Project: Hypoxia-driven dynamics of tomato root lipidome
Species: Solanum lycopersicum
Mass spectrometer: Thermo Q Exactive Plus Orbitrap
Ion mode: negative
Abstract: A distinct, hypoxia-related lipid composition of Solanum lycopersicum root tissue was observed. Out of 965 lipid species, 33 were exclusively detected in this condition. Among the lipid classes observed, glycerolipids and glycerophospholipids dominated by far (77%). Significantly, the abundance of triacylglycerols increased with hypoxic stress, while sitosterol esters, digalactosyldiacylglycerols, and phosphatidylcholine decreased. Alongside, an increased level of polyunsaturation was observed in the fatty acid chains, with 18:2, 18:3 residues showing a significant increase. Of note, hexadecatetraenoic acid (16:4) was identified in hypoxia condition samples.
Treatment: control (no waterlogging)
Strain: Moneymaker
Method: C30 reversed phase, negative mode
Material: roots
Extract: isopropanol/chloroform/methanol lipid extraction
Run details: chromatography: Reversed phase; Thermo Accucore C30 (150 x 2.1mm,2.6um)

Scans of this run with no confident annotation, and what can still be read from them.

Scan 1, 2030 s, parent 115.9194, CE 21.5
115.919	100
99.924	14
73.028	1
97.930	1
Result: Reads as inorganic or metal-containing ion. This scan alone may not settle the call. (p = 0.78)

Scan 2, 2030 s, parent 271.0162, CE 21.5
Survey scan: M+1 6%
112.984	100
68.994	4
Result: Reads as inorganic or metal-containing ion. This scan alone may not settle the call. (p = 0.78)

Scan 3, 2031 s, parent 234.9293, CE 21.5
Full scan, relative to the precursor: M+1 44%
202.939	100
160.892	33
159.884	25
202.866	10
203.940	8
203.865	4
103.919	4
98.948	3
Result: Reads as inorganic or metal-containing ion. (p = 0.80)

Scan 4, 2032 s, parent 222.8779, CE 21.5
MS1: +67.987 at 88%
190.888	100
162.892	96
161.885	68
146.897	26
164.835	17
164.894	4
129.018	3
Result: Reads as inorganic or metal-containing ion. (p = 0.80)

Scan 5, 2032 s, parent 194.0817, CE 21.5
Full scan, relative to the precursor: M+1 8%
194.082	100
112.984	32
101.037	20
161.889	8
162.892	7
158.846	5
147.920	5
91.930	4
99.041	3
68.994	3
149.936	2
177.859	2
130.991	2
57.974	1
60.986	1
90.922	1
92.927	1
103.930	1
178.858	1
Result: Reads as inorganic or metal-containing ion. This scan alone may not settle the call. (p = 0.78)

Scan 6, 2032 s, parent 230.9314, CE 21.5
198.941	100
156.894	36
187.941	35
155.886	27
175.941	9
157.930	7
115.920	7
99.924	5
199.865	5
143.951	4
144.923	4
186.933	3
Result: Reads as inorganic or metal-containing ion. (p = 0.80)

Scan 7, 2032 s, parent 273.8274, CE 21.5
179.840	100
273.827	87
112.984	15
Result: Reads as inorganic or metal-containing ion. This scan alone may not settle the call. (p = 0.78)

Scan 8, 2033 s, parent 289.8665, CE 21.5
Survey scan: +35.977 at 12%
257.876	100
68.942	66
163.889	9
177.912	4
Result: Reads as inorganic or metal-containing ion. (p = 0.80)
